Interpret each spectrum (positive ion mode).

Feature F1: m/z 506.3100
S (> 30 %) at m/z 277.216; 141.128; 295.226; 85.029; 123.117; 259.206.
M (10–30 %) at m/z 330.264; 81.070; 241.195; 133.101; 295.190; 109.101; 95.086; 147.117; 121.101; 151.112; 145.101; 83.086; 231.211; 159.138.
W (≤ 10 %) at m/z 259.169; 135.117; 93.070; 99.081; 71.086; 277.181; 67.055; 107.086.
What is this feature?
Tentative composition C28H44NO7+. Estimated probability 0.59. Retention time: 3.8 min.

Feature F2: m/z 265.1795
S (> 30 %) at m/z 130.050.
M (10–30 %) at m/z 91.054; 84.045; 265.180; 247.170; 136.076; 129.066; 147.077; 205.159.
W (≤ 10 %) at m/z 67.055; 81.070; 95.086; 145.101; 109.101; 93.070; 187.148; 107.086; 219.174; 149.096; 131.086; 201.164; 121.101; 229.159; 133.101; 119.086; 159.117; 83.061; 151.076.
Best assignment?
Tentative composition C16H25O3+. Some main peaks are unassigned, so the spectrum may be mixed. Retention time: 3.8 min.

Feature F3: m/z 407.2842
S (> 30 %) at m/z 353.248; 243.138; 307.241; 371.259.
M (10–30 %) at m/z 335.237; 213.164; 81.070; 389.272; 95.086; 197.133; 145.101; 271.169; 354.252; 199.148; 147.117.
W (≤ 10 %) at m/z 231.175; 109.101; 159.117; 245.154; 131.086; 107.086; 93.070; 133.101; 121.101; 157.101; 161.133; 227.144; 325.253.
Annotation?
Mass differences fit H2O to 389.272. Low-mass fragments fit 159.117 C12H15+, 147.117 C11H15+, 145.101 C11H13+, 131.086 C10H11+, 109.101 C8H13+, 107.086 C8H11+, 95.086 C7H11+, 81.070 C6H9+. Retention time: 4.0 min.

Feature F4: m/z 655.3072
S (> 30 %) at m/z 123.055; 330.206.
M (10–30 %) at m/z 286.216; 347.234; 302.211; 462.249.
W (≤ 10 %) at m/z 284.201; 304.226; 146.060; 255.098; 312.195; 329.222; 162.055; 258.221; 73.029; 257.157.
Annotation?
Ranked ion formulas (unconfirmed): C31H47N2O13+, score 0.18. Retention time: 3.9 min.

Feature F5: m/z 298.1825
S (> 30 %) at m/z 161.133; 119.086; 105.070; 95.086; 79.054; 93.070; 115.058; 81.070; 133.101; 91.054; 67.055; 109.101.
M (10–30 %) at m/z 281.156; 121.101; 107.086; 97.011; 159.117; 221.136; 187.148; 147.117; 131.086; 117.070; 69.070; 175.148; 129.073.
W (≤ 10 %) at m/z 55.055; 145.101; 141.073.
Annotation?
Ranked ion formulas (unconfirmed): C16H28NO2S+, score 0.71. Assuming C16H28NO2S+: peaks explained: 161.133 C12H17+, 119.086 C9H11+, 105.070 C8H9+, 95.086 C7H11+. Mass differences fit NH3 to 281.156. Retention time: 4.0 min.

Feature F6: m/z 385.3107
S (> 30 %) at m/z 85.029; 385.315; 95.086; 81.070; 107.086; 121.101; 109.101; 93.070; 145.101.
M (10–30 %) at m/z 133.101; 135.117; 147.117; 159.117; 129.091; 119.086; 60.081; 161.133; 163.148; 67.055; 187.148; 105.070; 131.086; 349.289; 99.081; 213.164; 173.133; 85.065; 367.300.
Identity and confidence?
Mass differences fit H2O to 367.300, 2 H2O to 349.289. Low-mass fragments fit 145.101 C11H13+, 121.101 C9H13+, 109.101 C8H13+, 107.086 C8H11+, 95.086 C7H11+, 93.070 C7H9+, 85.029 C4H5O2+, 81.070 C6H9+. Often a marker: 85.029 (the acylcarnitine marker); isomers are possible. Retention time: 3.8 min.

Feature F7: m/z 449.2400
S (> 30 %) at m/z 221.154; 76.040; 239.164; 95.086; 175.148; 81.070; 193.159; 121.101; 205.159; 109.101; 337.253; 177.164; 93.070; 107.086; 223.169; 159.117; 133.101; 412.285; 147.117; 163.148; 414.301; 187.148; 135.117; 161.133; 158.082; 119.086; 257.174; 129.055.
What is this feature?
Ranked ion formulas (unconfirmed): C22H33N4O6+, score 0.11. Low-mass fragments fit 159.117 C12H15+, 121.101 C9H13+, 109.101 C8H13+, 107.086 C8H11+, 95.086 C7H11+, 93.070 C7H9+, 81.070 C6H9+, 76.040 C2H6NO2+. Retention time: 3.9 min.

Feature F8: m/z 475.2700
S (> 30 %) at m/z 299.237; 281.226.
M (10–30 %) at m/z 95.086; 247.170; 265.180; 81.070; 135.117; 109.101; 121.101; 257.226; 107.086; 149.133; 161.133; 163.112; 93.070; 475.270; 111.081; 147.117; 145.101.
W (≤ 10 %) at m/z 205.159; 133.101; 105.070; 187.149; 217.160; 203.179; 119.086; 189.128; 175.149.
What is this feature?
Tentative composition C27H39O7+. Another ion of the same compound would help confirm this. Estimated probability 0.77. Retention time: 4.1 min.

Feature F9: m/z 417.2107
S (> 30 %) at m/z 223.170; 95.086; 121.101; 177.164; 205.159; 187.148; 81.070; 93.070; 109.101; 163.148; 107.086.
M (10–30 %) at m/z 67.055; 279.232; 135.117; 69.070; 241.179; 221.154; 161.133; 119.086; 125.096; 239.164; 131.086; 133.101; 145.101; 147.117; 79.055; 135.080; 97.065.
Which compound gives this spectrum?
Tentative composition C20H33O9+. Estimated probability 0.63. Retention time: 3.8 min.

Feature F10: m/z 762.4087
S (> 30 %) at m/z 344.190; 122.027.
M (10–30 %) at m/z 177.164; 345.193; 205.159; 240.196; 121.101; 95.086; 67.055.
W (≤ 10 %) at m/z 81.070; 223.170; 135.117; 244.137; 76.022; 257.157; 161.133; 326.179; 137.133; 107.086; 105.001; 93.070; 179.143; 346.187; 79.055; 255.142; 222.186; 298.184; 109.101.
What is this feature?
Low-mass fragments fit 161.133 C12H17+, 137.133 C10H17+, 135.117 C10H15+, 121.101 C9H13+, 107.086 C8H11+, 95.086 C7H11+, 81.070 C6H9+, 67.055 C5H7+. Retention time: 4.0 min.

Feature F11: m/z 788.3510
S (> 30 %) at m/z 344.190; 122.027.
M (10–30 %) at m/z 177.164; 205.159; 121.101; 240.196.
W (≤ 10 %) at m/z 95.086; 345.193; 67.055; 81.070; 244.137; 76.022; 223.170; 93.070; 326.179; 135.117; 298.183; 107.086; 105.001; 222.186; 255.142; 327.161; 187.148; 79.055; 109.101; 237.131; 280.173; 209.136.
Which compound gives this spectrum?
Low-mass fragments fit 135.117 C10H15+, 121.101 C9H13+, 107.086 C8H11+, 95.086 C7H11+, 93.070 C7H9+, 81.070 C6H9+, 67.055 C5H7+. Retention time: 3.9 min.

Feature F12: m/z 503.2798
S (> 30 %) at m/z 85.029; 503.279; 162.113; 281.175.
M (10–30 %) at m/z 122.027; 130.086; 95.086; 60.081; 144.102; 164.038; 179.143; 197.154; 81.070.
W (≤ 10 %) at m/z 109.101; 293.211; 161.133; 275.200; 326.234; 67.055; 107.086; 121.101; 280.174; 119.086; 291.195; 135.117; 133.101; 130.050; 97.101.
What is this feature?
Main product ions: 281.175 C16H25O4+, 162.113 C7H16NO3+, 122.027 C3H8NO2S+, 85.029 C4H5O2+. Tentative composition C24H43N2O7S+. Estimated probability 0.67. Retention time: 3.8 min.
Possible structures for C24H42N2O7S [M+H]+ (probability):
- CCCCCCCC=CC(CC(=O)OC(CC(=O)[O-])C[N+](C)(C)C)SCC(NC(C)=O)C(=O)O (in silico) (0.10)
- CCCCCCCC=CC(CC(=O)OC(CCC(=O)[O-])[N+](C)(C)C)SCC(NC(C)=O)C(=O)O (in silico) (0.04)
- none of these (0.86)

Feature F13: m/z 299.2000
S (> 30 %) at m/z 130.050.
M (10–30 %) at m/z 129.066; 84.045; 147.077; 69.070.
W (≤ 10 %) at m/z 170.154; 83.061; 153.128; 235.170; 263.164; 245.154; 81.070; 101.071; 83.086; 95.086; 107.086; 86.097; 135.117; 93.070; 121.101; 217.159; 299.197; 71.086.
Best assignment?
Low-mass fragments fit 95.086 C7H11+, 84.045 C4H6NO+, 83.086 C6H11+, 83.061 C4H7N2+, 81.070 C6H9+, 69.070 C5H9+. Often a marker: 84.045 (glutamate or glutamine fragment); isomers are possible. Retention time: 3.8 min.

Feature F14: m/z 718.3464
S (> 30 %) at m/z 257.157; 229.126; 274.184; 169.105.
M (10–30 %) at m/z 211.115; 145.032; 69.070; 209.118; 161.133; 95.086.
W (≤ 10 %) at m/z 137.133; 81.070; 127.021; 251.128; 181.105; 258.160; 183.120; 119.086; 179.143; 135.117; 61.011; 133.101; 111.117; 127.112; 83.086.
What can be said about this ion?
Ranked ion formulas (unconfirmed): C34H56NO13S+, score 0.59. Assuming C34H56NO13S+: fragments: 274.184 C14H28NO2S+, 257.157 C14H25O2S+, 229.126 C12H21O2S+, 169.105 C10H17S+. Retention time: 3.9 min.

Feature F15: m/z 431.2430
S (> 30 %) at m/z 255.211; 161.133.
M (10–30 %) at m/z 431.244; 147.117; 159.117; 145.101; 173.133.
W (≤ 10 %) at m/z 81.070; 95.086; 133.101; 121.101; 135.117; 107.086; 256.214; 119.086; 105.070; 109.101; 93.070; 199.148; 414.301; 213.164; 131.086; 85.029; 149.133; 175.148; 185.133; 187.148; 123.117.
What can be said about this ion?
Fragments: 255.211 C19H27+, 161.133 C12H17+, 159.117 C12H15+, 147.117 C11H15+. Likely Androsterone glucuronide, CC12CCC3C(CCC4CC(OC5OC(C(=O)O)C(O)C(O)C5O)CCC43C)C1CCC2=O or a close isomer (C25H38O8, [M+H-2H2O]+). Class: Steroids and steroid derivatives. Estimated probability 0.81. Retention time: 3.9 min.
Possible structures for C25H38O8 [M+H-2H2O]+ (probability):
- Androsterone glucuronide, CC12CCC3C(CCC4CC(OC5OC(C(=O)O)C(O)C(O)C5O)CCC43C)C1CCC2=O (0.81)
- 5alpha-dihydrotestosterone 17-O-(beta-glucuronate), CC12CCC(=O)CC1CCC1C2CCC2(C)C(OC3OC(C(=O)O)C(O)C(O)C3O)CCC12 (0.06)
- none of these (0.13)

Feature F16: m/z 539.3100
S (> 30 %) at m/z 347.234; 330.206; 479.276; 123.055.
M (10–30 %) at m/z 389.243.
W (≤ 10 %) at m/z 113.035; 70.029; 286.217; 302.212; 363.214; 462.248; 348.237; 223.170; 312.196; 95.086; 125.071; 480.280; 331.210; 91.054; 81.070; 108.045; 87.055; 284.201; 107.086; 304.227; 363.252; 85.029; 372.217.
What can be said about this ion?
Low-mass fragments fit 125.071 C6H9N2O+, 113.035 C4H5N2O2+, 95.086 C7H11+, 70.029 C3H4NO+. Retention time: 3.8 min.

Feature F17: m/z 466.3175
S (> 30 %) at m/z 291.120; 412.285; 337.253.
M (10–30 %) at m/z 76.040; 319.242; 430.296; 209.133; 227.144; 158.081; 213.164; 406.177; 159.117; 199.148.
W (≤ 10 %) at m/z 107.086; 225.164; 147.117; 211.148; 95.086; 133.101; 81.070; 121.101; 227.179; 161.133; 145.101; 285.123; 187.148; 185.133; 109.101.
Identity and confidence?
Assigned ions: 430.296 C26H40NO4+, 412.285 C26H38NO3+, 337.253 C24H33O+, 319.242 C24H31+, 209.133 C16H17+, 76.040 C2H6NO2+. Composition C26H44NO6+; not identified further. Class: Steroids and steroid derivatives. Estimated probability 1.00. Retention time: 3.8 min.

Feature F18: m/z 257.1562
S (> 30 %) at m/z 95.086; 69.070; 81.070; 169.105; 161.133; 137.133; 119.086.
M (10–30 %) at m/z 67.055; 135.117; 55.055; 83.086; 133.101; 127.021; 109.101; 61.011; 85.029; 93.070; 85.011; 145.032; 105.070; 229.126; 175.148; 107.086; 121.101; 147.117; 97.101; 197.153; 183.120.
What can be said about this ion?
Main product ions: 95.086 C7H11+, 81.070 C6H9+, 69.070 C5H9+. Tentative composition C14H25O2S+. Estimated probability 0.72. Retention time: 3.9 min.

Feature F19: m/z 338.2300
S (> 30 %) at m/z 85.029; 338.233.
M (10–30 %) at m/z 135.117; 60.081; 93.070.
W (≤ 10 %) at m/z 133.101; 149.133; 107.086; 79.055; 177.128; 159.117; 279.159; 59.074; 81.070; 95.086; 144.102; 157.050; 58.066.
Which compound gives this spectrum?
A weak lead: CAR 10:0, C17H33NO4, [M+Na]+. Another ion of the same compound would help confirm this. Estimated probability 0.65. Retention time: 3.9 min.

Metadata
Sample origin: Homo sapiens
Mass spectrometer: Q Exactive
Preparation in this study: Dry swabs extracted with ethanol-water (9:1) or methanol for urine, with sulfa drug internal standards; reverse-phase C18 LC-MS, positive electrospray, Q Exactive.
Material: urine
Clinical group: healthy
Extract: methanol
Method: C18 positive ESI, Q Exactive
Data set: Amerindians UrbanizationGradient
